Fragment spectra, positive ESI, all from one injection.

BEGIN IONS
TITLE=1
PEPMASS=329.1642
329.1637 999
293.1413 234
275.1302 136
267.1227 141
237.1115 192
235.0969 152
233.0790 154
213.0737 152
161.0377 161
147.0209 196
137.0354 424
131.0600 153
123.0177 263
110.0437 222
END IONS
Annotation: Reads as calcium adduct ion (CaC16H28NO2Na+). Confidence 0.52. tR 214 s.

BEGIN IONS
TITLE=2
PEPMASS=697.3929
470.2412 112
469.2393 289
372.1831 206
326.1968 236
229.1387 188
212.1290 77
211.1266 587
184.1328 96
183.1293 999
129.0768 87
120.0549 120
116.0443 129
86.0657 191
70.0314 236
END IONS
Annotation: No confident match or formula. tR 221 s.

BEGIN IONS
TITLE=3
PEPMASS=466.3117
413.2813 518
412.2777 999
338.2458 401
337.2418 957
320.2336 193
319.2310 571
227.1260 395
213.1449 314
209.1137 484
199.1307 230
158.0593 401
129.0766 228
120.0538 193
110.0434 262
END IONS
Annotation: Neutral losses: 3 H2O to 412.2777. tR 229 s.

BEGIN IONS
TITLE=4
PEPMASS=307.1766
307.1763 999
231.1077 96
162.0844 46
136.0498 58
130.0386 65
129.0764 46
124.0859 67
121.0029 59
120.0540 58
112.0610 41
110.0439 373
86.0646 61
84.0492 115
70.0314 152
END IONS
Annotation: Not annotated. tR 240 s.

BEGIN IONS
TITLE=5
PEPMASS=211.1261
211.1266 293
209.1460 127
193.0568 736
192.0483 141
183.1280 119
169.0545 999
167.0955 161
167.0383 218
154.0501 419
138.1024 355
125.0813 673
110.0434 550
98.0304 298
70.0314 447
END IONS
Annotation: Not annotated. tR 240 s.

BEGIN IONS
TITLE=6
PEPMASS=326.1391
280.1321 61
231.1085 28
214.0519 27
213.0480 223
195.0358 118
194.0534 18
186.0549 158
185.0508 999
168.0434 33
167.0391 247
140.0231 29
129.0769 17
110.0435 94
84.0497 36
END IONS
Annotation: Best ion formula, uncertain: C19H20NO4+. This scan alone may not settle the call. Much of the strong signal is not assigned to this ion. tR 241 s.

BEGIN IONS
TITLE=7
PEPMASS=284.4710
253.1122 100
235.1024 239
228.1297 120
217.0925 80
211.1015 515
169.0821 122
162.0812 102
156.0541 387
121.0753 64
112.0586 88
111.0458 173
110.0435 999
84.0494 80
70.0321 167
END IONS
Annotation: Unassigned. tR 248 s.

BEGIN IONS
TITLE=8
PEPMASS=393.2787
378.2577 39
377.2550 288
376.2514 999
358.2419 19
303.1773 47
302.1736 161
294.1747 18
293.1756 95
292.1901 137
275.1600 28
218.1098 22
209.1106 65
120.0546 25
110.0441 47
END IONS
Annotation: Ranked ion formulas (unconfirmed): C19H41N2O4S+ (score 0.52, explains 38%). If C19H41N2O4S+: main product ions: 376.2514 C19H38NO4S+, 209.1106 C11H17N2S+, 110.0441 C2H8NO4+. Neutral losses: NH3 to 376.2514. tR 263 s.

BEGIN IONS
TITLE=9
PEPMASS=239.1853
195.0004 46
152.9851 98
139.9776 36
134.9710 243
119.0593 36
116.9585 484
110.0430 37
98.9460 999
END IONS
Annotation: Likely inorganic or metal-containing ion. Confidence 0.80. tR 281 s.

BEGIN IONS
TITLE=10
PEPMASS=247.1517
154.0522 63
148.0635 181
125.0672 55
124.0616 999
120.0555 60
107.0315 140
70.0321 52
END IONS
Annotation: Unknown. tR 371 s.

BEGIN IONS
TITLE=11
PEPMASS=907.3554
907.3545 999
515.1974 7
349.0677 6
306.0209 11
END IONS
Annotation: Best ion formula, uncertain: C42H60NaO20+. This scan alone may not settle the call. Confidence 0.70. tR 392 s.
Fragment ions: 907.3545 C42H60NaO20+ (precursor); 515.1974 C20H35O15+; 349.0677 C18H14NaO6+

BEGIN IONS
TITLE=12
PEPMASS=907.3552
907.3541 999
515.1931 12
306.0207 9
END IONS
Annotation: Best ion formula, uncertain: C42H60NaO20+. This scan alone may not settle the call. Confidence 0.70. tR 393 s.

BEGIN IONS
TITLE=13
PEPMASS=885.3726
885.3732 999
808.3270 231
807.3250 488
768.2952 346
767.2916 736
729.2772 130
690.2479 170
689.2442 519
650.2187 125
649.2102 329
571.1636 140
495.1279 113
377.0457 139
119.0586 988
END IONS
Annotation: Best ion formula, uncertain: C42H61O20+. Another ion of the same compound would help confirm this. Confidence 0.69. tR 393 s.
Fragment ions: 885.3732 C42H61O20+ (precursor); 807.3250 C36H55O20+; 767.2916 C40H47O15+; 650.2187 C31H38O15+•; 649.2102 C31H37O15+; 571.1636 C25H31O15+

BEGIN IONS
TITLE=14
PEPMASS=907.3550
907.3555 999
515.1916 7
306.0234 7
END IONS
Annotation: Best ion formula, uncertain: C42H60NaO20+. This scan alone may not settle the call. tR 396 s.

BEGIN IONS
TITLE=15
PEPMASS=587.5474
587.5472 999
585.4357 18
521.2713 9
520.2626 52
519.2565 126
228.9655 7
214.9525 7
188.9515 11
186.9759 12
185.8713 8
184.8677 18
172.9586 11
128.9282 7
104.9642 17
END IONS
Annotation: Likely inorganic or metal-containing ion. This scan alone may not settle the call. Confidence 0.78. tR 421 s.

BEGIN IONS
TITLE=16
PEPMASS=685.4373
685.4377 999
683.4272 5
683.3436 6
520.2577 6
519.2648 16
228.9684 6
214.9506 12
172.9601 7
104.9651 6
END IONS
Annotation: Best ion formula, uncertain: C42H63NaO4P+. Another ion of the same compound would help confirm this. tR 431 s.

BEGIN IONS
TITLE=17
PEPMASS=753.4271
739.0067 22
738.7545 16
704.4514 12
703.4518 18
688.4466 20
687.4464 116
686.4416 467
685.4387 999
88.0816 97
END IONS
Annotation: Ranked ion formulas (unconfirmed): C40H67O9P2+ (score 0.09, explains 72%). tR 504 s.

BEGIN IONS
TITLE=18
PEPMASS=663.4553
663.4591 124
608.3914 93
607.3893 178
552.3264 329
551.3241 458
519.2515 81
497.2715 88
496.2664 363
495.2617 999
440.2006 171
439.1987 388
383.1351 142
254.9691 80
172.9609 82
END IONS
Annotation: Best ion formula, uncertain: C42H64O4P+. The call may need more than this one scan. tR 508 s.

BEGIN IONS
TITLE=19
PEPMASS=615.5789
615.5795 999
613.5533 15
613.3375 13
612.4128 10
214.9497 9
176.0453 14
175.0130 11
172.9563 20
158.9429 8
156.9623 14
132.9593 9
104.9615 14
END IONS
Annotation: Likely inorganic or metal-containing ion. Confidence 0.65. tR 536 s.

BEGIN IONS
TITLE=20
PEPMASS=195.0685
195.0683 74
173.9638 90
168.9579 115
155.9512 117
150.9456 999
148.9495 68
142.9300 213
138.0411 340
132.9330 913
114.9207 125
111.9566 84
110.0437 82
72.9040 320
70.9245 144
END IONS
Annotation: Likely inorganic or metal-containing ion. Confidence 0.80. tR 570 s.

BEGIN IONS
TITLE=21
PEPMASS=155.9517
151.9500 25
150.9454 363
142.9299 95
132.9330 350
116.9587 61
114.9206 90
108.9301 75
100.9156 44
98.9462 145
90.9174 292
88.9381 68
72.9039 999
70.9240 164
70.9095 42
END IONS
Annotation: Likely inorganic or metal-containing ion. Confidence 0.80. tR 571 s.

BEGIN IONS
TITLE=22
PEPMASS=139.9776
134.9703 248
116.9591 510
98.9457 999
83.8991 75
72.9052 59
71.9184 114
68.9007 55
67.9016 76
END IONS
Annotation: Likely inorganic or metal-containing ion. Confidence 0.80. tR 573 s.

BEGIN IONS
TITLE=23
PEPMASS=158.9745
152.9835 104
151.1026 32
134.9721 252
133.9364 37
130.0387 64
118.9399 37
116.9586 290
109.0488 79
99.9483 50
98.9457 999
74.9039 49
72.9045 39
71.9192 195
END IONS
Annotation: Likely inorganic or metal-containing ion. Confidence 0.80. tR 583 s.

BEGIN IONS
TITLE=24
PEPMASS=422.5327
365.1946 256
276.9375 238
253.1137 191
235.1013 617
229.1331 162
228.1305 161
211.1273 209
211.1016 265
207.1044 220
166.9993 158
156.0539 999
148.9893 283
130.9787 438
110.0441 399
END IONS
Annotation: Likely inorganic or metal-containing ion. This scan alone may not settle the call. Confidence 0.77. tR 596 s.

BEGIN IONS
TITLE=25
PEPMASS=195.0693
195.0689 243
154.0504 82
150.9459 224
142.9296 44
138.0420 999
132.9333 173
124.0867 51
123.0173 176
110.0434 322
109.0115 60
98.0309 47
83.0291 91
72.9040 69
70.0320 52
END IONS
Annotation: Unknown. tR 602 s.

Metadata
Organism: Paenibacillus
MS platform: impact HD
Time: 48 h
Medium: Nutrient Broth
Material: bacterial culture extract
Treatment: coffee extract
Dataset: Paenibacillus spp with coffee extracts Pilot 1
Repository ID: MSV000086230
